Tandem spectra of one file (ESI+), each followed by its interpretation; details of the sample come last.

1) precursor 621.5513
(55.0553, 49) C4H7+, (57.0707, 306) C4H9+, (67.0550, 123) C5H7+
(69.0707, 230) C5H9+, (71.0864, 420) C5H11+, (81.0707, 340) C6H9+
(83.0862, 109) C6H11+, (85.1019, 280) C6H13+, (91.9277, 121)
(91.9336, 174), (95.0862, 584) C7H11+, (97.1018, 106) C7H13+
(102.9963, 51), (109.1018, 91) C8H13+, (111.1179, 56) C8H15+
(123.1176, 94) C9H15+, (137.1330, 56) C10H17+, (155.1435, 127) C10H19O+
(621.5455, 1000) precursor
Ion formula probably C39H73O5+. RT 13.1 min.

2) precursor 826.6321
(59.0612, 48), (60.0817, 55) C3H10N+, (86.0972, 281) C5H12N+
(125.0003, 101) C2H6O4P+, (139.0155, 42) C3H8O4P+, (184.0738, 1000)
(185.0773, 64), (198.0894, 166) C6H17NO4P+, (826.6392, 40) precursor
Ion formula probably C47H89NO8P+. Class: Glycerophospholipids. Estimated probability 0.87. RT 13.3 min.

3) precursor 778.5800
(57.0344, 41) C3H5O+, (57.0708, 128) C4H9+, (60.0816, 31)
(67.0551, 63) C5H7+, (69.0707, 32), (71.0864, 149) C5H11+
(74.0973, 59) C4H12N+, (79.0550, 37), (81.0707, 51) C6H9+
(85.1019, 94) C6H13+, (86.0972, 127) C5H12N+, (91.0548, 37)
(93.0704, 39), (95.0863, 42) C7H11+, (116.1439, 1000) C7H18N+
(117.1473, 39), (125.0005, 58) C2H6O4P+, (184.0737, 712)
(185.0775, 94), (186.0782, 36), (385.2752, 43)
(386.2769, 54), (389.3064, 36), (637.5563, 320)
(638.5582, 79), (720.5905, 42)
Ion formula probably C45H81NO7P+. This scan alone may not settle the call. Estimated probability 0.66. RT 13.3 min.

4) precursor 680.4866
(55.0303, 46), (57.0709, 149) C4H9+, (68.0504, 33)
(70.0659, 54), (84.0816, 80), (91.9319, 40)
(116.0710, 46), (129.1026, 176), (131.0815, 53)
(147.1158, 30), (251.0473, 33), (327.0786, 349) C18H16O4P+
(328.0809, 31), (383.1414, 460) C22H24O4P+, (384.1441, 71)
(439.2042, 517) C26H32O4P+, (440.2075, 95), (495.2670, 1000) C30H40O4P+
(496.2701, 209), (551.3293, 443) C34H48O4P+, (552.3345, 120)
(607.3925, 296) C38H56O4P+ (loss of C4H11N), (608.3950, 79), (663.4549, 723) C42H64O4P+ (loss of NH3)
(664.4581, 249)
Ion formula probably C42H67NO4P+. This scan alone may not settle the call. Estimated probability 0.70. RT 13.1 min.

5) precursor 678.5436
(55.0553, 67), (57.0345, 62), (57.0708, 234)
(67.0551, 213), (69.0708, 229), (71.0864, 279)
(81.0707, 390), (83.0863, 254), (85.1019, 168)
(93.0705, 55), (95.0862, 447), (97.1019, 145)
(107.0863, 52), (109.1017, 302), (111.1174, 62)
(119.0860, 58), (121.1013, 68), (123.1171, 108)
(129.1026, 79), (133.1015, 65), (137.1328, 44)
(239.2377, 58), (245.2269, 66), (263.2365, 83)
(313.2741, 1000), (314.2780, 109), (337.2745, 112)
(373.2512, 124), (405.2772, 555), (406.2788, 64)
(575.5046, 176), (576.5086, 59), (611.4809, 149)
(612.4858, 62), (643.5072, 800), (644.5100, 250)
Neutral losses: H2O + NH3 to 643.5072. Small ions: 119.0860 C9H11+, 111.1174 C8H15+, 109.1017 C8H13+, 107.0863 C8H11+, 97.1019 C7H13+, 95.0862 C7H11+, 93.0705 C7H9+, 85.1019 C6H13+, 83.0863 C6H11+, 81.0707 C6H9+, 71.0864 C5H11+, 69.0708 C5H9+, 67.0551 C5H7+, 57.0708 C4H9+, 57.0345 C3H5O+, 55.0553 C4H7+. Candidate ion formulas, none certain: C37H77NO7P+, score 0.50. RT 13.3 min.

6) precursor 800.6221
(60.0817, 39), (86.0972, 213) C5H12N+, (125.0002, 104) C2H6O4P+
(184.0737, 1000), (185.0775, 59), (198.0895, 87) C6H17NO4P+
(800.6188, 74) precursor
Ion formula probably C45H87NO8P+. RT 13.2 min.

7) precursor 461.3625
(57.0708, 670) C4H9+, (59.0612, 173), (71.0864, 828) C5H11+
(85.1019, 1000) C6H13+, (86.1054, 32), (99.1174, 74) C7H15+
(101.0964, 33), (138.0928, 34), (141.1644, 37)
(146.8482, 33), (149.0236, 725) C8H5O3+, (157.1575, 30)
(272.2604, 34), (394.3636, 31), (454.9338, 33)
[M+H]+ of C29H48O4; a weak lead is CC(C)CCCCCCCCOC(=O)c1ccccc1C(=O)OCCCCCCCC(C)C or something close to it. Class: Benzene and substituted derivatives. Estimated probability 0.51. RT 13.2 min.
Candidates for C29H48O4 [M+H]+, with the chance of each: 0.11 CC(C)CCCCCCCCOC(=O)c1ccccc1C(=O)OCCCCCCCC(C)C | 0.08 1-O-decyl 2-O-undecyl benzene-1,2-dicarboxylate, CCCCCCCCCCCOC(=O)c1ccccc1C(=O)OCCCCCCCCCC | 0.05 CC(C)CCCCCCCCCCOC(=O)c1ccccc1C(=O)OCCCCCC(C)C | 0.04 1-O-decyl 2-O-(9-methyldecyl) benzene-1,2-dicarboxylate, CCCCCCCCCCOC(=O)c1ccccc1C(=O)OCCCCCCCCC(C)C | 0.03 2-O-(8-methylnonyl) 1-O-undecyl benzene-1,2-dicarboxylate, CCCCCCCCCCCOC(=O)c1ccccc1C(=O)OCCCCCCCC(C)C | 0.69 not listed

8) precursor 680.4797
(55.0303, 45), (57.0709, 138) C4H9+, (91.9307, 31)
(129.1028, 36), (313.2735, 42), (327.0787, 310) C18H16O4P+
(328.0815, 33), (383.1411, 430) C22H24O4P+, (384.1451, 59)
(439.2040, 487) C26H32O4P+, (440.2076, 79), (495.2670, 1000) C30H40O4P+
(496.2697, 176), (551.3296, 316) C34H48O4P+, (552.3330, 97)
(607.3923, 272) C38H56O4P+ (loss of C4H11N), (608.3962, 81), (645.5042, 40)
(663.4550, 638) C42H64O4P+ (loss of NH3), (664.4596, 213)
[M+NH4]+ of C42H63O4P, probably Tris(2,4-di-tert-butylphenyl)phosphate, CC(C)(C)c1ccc(OP(=O)(Oc2ccc(C(C)(C)C)cc2C(C)(C)C)Oc2ccc(C(C)(C)C)cc2C(C)(C)C)c(C(C)(C)C)c1. Class: Organic phosphoric acids and derivatives. Estimated probability 0.85. RT 13.2 min.
Candidates for C42H63O4P [M+NH4]+, with the chance of each: 0.85 Tris(2,4-di-tert-butylphenyl)phosphate, CC(C)(C)c1ccc(OP(=O)(Oc2ccc(C(C)(C)C)cc2C(C)(C)C)Oc2ccc(C(C)(C)C)cc2C(C)(C)C)c(C(C)(C)C)c1 | 0.15 not listed

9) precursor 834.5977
(67.0550, 83) C5H7+, (69.0708, 34), (71.0738, 74)
(71.0863, 69) C5H11+, (79.0551, 46) C6H7+, (81.0707, 96) C6H9+
(83.0864, 36), (85.1021, 34), (86.0972, 621) C5H12N+
(91.0548, 47) C7H7+, (91.9327, 35), (93.0706, 99) C7H9+
(95.0861, 94) C7H11+, (107.0863, 42) C8H11+, (109.1020, 41) C8H13+
(121.1019, 31), (125.0003, 96), (146.9821, 1000) C2H5NaO4P+
(184.0738, 738), (629.5547, 61), (651.5340, 204)
(652.5372, 62), (775.5229, 187) C43H77NaO8P+ (loss of C3H9N), (776.5270, 50)
(834.6003, 678) precursor
Likely formula C46H86NO8P ([M+Na]+, ion C46H86NNaO8P+). Class: Glycerophospholipids. Estimated probability 0.84. RT 13.2 min.

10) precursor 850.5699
(59.0613, 149), (60.0817, 55) C3H10N+, (71.0738, 44)
(81.0708, 43) C6H9+, (86.0972, 439) C5H12N+, (88.1129, 100) C5H14N+
(95.0865, 41) C7H11+, (102.1285, 71) C6H16N+, (125.0002, 123)
(146.9821, 200), (162.9560, 118) C2H5KO4P+, (184.0738, 1000)
(185.0773, 120), (782.5687, 146), (783.5700, 41)
(791.5006, 99) C43H77KO8P+ (loss of C3H9N)
Tentatively the lipid PC 38:3 (C46H86NO8P, [M+K]+). This ion alone may not settle the call. Estimated probability 0.54. RT 13.3 min.

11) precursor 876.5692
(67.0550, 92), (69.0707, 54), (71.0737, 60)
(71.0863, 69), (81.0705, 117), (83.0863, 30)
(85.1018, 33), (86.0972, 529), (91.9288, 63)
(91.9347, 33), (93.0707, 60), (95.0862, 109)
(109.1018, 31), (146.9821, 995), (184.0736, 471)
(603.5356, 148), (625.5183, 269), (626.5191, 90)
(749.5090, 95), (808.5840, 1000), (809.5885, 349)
Small ions: 95.0862 C7H11+, 93.0707 C7H9+, 86.0972 C5H12N+, 81.0705 C6H9+, 71.0863 C5H11+, 69.0707 C5H9+, 67.0550 C5H7+. RT 13.2 min.

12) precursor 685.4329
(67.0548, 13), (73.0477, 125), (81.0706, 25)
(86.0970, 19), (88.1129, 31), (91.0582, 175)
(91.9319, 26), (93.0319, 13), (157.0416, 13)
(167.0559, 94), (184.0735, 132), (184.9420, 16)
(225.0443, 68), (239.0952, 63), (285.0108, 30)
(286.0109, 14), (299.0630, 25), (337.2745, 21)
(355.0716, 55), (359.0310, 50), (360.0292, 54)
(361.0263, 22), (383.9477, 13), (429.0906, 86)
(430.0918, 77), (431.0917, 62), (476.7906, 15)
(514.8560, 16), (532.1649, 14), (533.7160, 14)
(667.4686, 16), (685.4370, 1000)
Reads as siloxane background ion. Estimated probability 0.95. RT 13.1 min.

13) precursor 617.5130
(55.0551, 73) C4H7+, (57.0707, 52) C4H9+, (67.0551, 271) C5H7+
(69.0708, 171) C5H9+, (71.0863, 28) C5H11+, (79.0548, 115) C6H7+
(81.0707, 344) C6H9+, (83.0864, 107) C6H11+, (91.0549, 67) C7H7+
(91.9302, 94), (93.0706, 185) C7H9+, (95.0862, 394) C7H11+
(97.1018, 85) C7H13+, (105.0705, 108) C8H9+, (107.0860, 146) C8H11+
(109.1017, 164) C8H13+, (119.0863, 78) C9H11+, (121.1017, 177) C9H13+
(123.1171, 83) C9H15+, (131.0862, 69) C10H11+, (133.1011, 85) C10H13+
(135.1173, 130) C10H15+, (145.1016, 52) C11H13+, (147.1173, 54) C11H15+
(149.1329, 86) C11H17+, (159.1171, 28) C12H15+, (161.1332, 48) C12H17+
(163.1487, 69) C12H19+, (173.1331, 43) C13H17+, (261.2212, 60) C18H29O+
(335.2603, 49) C21H35O3+, (337.2752, 61) C21H37O3+, (339.2903, 89) C21H39O3+
(599.5054, 165) C39H67O4+ (loss of H2O), (600.5038, 53), (617.5145, 1000) precursor
Ion formula probably C39H69O5+. Estimated probability 0.70. RT 13.2 min.

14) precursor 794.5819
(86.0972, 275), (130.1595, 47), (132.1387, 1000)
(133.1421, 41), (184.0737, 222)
Small ions: 132.1387 C7H18NO+, 86.0972 C5H12N+. RT 13.1 min.

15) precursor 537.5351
(281.2957, 237) C18H37N2+, (282.2793, 1000) C18H36NO+, (283.2830, 140)
(299.3062, 155) C18H39N2O+, (537.5366, 200) precursor
[M+H]+ of C34H68N2O2; a weak lead is N-[2-(hexadecanoylamino)ethyl]hexadecanamide, CCCCCCCCCCCCCCCC(=O)NCCNC(=O)CCCCCCCCCCCCCCC or something close to it. Class: Fatty Acyls. Estimated probability 0.68. RT 13.2 min.
Candidates for C34H68N2O2 [M+H]+, with the chance of each: 0.68 N-[2-(hexadecanoylamino)ethyl]hexadecanamide, CCCCCCCCCCCCCCCC(=O)NCCNC(=O)CCCCCCCCCCCCCCC | 0.32 not listed

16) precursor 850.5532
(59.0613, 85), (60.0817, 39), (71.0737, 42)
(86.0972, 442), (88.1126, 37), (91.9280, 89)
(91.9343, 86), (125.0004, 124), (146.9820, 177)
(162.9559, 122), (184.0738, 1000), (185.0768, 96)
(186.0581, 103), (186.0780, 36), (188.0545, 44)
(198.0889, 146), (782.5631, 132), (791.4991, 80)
Small ions: 86.0972 C5H12N+, 59.0613 C2H7N2+. RT 13.2 min.

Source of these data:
Sample origin: Homo sapiens
Acquired on: Q-Exactive
Preparation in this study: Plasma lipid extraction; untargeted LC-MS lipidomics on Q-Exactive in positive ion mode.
Clinical group: normal control
Material: plasma
Method: positive mode LC-MS, Q-Exactive
Project: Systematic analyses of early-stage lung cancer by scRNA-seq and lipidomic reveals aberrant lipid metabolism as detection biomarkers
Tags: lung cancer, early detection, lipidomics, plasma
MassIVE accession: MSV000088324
